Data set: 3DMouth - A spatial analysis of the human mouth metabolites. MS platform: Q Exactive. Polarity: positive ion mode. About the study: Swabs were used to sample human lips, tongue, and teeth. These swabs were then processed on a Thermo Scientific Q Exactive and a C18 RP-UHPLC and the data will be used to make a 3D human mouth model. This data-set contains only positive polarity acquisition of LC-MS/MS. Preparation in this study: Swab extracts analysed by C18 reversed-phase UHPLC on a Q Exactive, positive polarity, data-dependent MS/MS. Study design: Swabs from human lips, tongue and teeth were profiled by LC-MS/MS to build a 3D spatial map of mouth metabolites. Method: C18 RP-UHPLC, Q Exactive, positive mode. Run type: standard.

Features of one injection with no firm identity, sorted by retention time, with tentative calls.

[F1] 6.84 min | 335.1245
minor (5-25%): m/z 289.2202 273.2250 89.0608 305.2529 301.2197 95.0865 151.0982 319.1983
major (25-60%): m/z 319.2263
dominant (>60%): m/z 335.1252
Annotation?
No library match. No confident formula. By mass alone: 151.0982 C7H11N4+, 95.0865 C7H11+, 89.0608 C4H9O2+. Often a marker: 89.0608 (polyethylene glycol unit); isomers are possible.

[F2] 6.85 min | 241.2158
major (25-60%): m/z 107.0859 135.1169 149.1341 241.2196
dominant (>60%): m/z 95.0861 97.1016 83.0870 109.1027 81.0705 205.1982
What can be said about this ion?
The ion is C15H29O2+. A better scan would help confirm this.

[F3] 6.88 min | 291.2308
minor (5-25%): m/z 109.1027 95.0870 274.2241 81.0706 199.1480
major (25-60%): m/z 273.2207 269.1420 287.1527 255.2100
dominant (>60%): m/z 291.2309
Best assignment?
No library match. No confident formula. Neutral losses: H2O to 273.2207, 2 H2O to 255.2100. By mass alone: 81.0706 C6H9+.

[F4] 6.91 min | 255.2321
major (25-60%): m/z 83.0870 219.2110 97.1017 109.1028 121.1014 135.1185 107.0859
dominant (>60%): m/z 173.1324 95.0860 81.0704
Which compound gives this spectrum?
The ion is C16H31O2+.

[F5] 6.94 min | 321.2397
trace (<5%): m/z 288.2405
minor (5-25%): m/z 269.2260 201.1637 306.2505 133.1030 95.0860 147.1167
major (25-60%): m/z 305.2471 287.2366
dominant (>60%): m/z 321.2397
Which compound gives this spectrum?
Best ion formula, uncertain: C18H34NaO3+.

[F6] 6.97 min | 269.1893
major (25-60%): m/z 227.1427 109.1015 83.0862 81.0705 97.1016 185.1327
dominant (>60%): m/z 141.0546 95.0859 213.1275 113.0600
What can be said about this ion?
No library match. No confident formula. Neutral losses: C3H6 to 227.1427, C4H8 to 213.1275. By mass alone: 109.1015 C8H13+, 97.1016 C7H13+, 95.0859 C7H11+, 83.0862 C6H11+, 81.0705 C6H9+.

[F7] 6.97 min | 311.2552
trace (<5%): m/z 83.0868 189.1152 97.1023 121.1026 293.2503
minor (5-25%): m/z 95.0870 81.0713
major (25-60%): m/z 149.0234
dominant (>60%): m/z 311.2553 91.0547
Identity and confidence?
Best ion formula, uncertain: C17H36NaO3+.

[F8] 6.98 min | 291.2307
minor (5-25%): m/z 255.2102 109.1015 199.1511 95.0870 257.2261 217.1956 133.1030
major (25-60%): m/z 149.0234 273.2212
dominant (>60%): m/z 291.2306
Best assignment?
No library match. No confident formula. Neutral losses: H2O to 273.2212, 2 H2O to 255.2102. By mass alone: 109.1015 C8H13+.

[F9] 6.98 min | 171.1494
minor (5-25%): m/z 149.9424 83.0861 [C6H11+ (C3H8N2O lost)] 90.9038 125.0962 [C8H13O+ (CH6N2 lost)] 113.1090 148.9788 97.1027 107.0870
dominant (>60%): m/z 171.1491 [C9H19N2O+ (precursor)] 89.0715 [C3H9N2O+ (C6H10 lost)]
Which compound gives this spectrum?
Best ion formula, uncertain: C9H19N2O+.

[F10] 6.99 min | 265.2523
major (25-60%): m/z 95.0860 [C7H11+] 81.0704 [C6H9+] 247.2418 97.1016 [C7H13+] 83.0861 [C6H11+] 109.1014 [C8H13+] 135.1186 121.1013 [C9H13+] 149.1345
dominant (>60%): m/z 265.2522 [C18H33O+ (precursor)]
Identity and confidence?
Likely formula C18H34O2 ([M+H-H2O]+, ion C18H33O+). Likely class: Fatty Acyls.

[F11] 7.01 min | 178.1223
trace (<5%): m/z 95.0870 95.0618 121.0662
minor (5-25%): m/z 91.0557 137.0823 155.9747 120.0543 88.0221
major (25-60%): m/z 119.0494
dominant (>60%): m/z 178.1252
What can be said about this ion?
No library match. Tentative formulas, best first: C11H16NO+, score 0.19. Neutral losses: C3H9N to 119.0494.

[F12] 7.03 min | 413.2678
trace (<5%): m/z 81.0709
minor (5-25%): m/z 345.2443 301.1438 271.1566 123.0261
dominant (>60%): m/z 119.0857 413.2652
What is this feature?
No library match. Tentative formulas, best first: C26H37O4+, score 0.69. Top candidate: [M+H]+ of C26H36O4. Under C26H37O4+: fragments: 345.2443 C22H33O3+, 301.1438 C18H21O4+, 119.0857 C9H11+, 81.0709 C6H9+.

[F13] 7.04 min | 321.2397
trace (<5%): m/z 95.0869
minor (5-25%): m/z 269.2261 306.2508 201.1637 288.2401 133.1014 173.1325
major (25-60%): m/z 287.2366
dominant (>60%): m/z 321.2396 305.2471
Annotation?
Best ion formula, uncertain: C18H34NaO3+.

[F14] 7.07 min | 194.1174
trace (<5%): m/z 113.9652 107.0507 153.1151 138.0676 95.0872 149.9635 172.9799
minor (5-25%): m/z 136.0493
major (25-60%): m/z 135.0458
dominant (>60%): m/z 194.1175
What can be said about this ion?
The ion is C11H16NO2+.

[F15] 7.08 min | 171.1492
minor (5-25%): m/z 149.9402 83.0861 [C6H11+ (C3H8N2O lost)] 107.0860 [C8H11+ (CH8N2O lost)] 125.0977 131.9316 97.1025 [C7H13+ (C2H6N2O lost)] 148.9791 109.1026
dominant (>60%): m/z 171.1491 [C9H19N2O+ (precursor)] 89.0714 [C3H9N2O+ (C6H10 lost)]
Which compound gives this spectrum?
Likely formula C9H18N2O ([M+H]+, ion C9H19N2O+).

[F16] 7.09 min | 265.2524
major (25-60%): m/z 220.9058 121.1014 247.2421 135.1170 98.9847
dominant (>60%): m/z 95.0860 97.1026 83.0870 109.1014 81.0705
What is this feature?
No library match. No confident formula. Neutral losses: H2O to 247.2421. By mass alone: 135.1170 C10H15+, 121.1014 C9H13+, 109.1014 C8H13+, 95.0860 C7H11+, 81.0705 C6H9+.

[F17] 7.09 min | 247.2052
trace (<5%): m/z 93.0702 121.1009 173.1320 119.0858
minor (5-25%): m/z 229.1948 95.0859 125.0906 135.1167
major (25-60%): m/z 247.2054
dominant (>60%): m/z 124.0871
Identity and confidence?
The ion is C17H27O+.

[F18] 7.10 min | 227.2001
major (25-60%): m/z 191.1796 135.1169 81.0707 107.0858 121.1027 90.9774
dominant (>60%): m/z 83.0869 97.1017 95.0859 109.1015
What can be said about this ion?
The ion is C14H27O2+. A better scan would help confirm this.

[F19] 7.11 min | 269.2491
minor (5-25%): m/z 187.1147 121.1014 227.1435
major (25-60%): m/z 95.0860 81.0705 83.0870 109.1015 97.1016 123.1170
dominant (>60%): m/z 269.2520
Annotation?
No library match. No confident formula. By mass alone: 123.1170 C9H15+, 109.1015 C8H13+, 97.1016 C7H13+, 95.0860 C7H11+, 81.0705 C6H9+.

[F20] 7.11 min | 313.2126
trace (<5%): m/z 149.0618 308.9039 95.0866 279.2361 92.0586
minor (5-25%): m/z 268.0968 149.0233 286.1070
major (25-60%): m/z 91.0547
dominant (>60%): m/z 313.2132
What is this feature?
Best ion formula, uncertain: C19H30NaO2+. Another ion of the same compound would help confirm this.

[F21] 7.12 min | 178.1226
trace (<5%): m/z 88.0229 121.0665 95.0871 120.0545 136.0887
minor (5-25%): m/z 91.0557 137.0820 155.9746
major (25-60%): m/z 119.0492 [C8H7O+ (C3H9N lost)]
dominant (>60%): m/z 178.1224 [C11H16NO+ (precursor)]
Annotation?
The ion is C11H16NO+. A better scan would help confirm this.

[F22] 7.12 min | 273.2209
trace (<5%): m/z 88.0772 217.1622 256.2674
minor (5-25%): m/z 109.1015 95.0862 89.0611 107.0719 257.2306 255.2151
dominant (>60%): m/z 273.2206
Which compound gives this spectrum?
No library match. No confident formula. By mass alone: 109.1015 C8H13+, 95.0862 C7H11+.

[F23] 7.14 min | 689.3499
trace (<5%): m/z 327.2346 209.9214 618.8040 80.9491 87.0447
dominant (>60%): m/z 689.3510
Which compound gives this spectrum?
Best ion formula, uncertain: C35H54NaO12+.

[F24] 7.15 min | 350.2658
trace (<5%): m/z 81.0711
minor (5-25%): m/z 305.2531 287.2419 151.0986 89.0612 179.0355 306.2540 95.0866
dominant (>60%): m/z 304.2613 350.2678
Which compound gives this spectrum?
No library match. No confident formula. Neutral losses: CH2O2 to 304.2613. By mass alone: 151.0986 C7H11N4+, 95.0866 C7H11+.

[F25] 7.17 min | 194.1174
trace (<5%): m/z 113.9641 138.0680 107.0497 [C7H7O+ (C4H9NO lost)] 149.9636 95.0871 89.0610 81.0712
minor (5-25%): m/z 136.0493
major (25-60%): m/z 135.0441 [C8H7O2+ (C3H9N lost)]
dominant (>60%): m/z 194.1175 [C11H16NO2+ (precursor)]
What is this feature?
The ion is C11H16NO2+. A better scan would help confirm this.

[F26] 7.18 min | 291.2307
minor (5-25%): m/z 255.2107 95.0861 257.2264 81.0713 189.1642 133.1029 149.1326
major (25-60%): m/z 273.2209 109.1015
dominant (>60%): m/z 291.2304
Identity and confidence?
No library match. No confident formula. Neutral losses: H2O to 273.2209, 2 H2O to 255.2107. By mass alone: 149.1326 C11H17+, 109.1015 C8H13+, 95.0861 C7H11+.

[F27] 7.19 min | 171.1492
trace (<5%): m/z 107.0870 97.1027
minor (5-25%): m/z 149.9424 83.0861 [C6H11+ (C3H8N2O lost)] 131.9316 125.0971 [C8H13O+ (CH6N2 lost)] 148.9790 90.9048
dominant (>60%): m/z 171.1492 [C9H19N2O+ (precursor)] 89.0715 [C3H9N2O+ (C6H10 lost)]
Annotation?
Likely formula C9H18N2O ([M+H]+, ion C9H19N2O+).
Structure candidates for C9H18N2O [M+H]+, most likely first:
- 1-Cyclohexyl-3-ethylurea, CCNC(=O)NC1CCCCC1, p=0.12
- not listed, p=0.88

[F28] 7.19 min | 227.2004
major (25-60%): m/z 97.1030 191.1823 90.9781 107.0869 [C8H11+] 135.1190 121.1026 [C9H13+]
dominant (>60%): m/z 83.0861 [C6H11+] 95.0860 [C7H11+] 109.1016 [C8H13+] 81.0705 [C6H9+]
Identity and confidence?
Likely formula C14H26O2 ([M+H]+, ion C14H27O2+). A better scan would help confirm this.

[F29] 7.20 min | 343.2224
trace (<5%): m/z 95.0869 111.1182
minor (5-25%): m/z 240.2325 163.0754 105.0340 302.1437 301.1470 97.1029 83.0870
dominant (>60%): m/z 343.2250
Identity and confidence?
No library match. Tentative formulas, best first: C17H31N2O5+, score 0.11.

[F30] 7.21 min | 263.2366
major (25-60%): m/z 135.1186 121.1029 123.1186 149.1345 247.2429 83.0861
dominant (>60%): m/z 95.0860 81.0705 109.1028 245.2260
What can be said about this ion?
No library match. No confident formula. Neutral losses: H2O to 245.2260. By mass alone: 95.0860 C7H11+, 83.0861 C6H11+, 81.0705 C6H9+.

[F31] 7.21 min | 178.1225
trace (<5%): m/z 88.0230 136.0891 120.0547 139.0995 95.0869
minor (5-25%): m/z 137.0840 [C8H11NO+•] 91.0558 155.9747
major (25-60%): m/z 119.0494 [C8H7O+ (C3H9N lost)]
dominant (>60%): m/z 178.1226 [C11H16NO+ (precursor)]
Which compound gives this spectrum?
The ion is C11H16NO+. A better scan would help confirm this.
Structure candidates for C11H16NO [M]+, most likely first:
- trimethyl-(4-methylbenzoyl)azanium, Cc1ccc(C(=O)[N+](C)(C)C)cc1, p=0.06
- (2-formylphenyl)methyl-trimethylazanium, C[N+](C)(C)Cc1ccccc1C=O, p=0.05
- [(E)-2-(4-hydroxyphenyl)ethenyl]-trimethylazanium, C[N+](C)(C)C=Cc1ccc(O)cc1, p=0.04
- not listed, p=0.85

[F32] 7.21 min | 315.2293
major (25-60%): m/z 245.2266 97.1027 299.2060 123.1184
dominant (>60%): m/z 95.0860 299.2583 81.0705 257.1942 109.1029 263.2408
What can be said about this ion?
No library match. No confident formula. By mass alone: 95.0860 C7H11+, 81.0705 C6H9+.

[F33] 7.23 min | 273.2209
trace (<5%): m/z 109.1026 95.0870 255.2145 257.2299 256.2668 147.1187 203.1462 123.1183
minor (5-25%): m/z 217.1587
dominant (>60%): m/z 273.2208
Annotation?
The ion is C19H29O+.

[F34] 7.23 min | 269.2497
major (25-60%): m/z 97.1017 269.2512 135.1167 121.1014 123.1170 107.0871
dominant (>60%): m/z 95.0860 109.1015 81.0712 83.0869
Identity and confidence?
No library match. No confident formula. By mass alone: 109.1015 C8H13+, 97.1017 C7H13+, 95.0860 C7H11+.
